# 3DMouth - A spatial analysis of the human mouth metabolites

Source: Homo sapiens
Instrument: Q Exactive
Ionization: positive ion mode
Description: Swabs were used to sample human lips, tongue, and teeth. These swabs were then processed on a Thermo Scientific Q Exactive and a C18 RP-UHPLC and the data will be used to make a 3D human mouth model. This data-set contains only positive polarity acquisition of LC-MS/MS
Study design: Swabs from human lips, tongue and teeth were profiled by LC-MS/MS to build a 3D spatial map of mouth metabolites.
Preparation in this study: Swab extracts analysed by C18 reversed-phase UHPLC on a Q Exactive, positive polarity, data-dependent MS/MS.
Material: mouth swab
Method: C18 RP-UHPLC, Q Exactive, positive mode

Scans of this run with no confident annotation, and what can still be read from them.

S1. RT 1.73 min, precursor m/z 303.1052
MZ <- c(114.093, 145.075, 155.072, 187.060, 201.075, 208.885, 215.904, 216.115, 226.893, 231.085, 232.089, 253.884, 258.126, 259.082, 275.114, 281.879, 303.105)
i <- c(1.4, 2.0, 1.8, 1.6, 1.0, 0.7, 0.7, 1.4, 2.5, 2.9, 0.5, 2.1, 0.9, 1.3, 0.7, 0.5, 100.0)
Ion formula probably C11H20NaO8+. This scan alone may not settle the call.

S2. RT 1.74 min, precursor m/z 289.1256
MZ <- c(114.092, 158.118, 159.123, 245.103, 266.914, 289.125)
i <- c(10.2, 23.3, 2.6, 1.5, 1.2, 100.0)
The ion is C11H22NaO7+. This ion alone may not settle the call.

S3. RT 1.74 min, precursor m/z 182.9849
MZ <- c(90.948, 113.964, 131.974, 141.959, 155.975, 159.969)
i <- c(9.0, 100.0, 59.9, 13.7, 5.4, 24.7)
Likely inorganic or metal-containing ion.
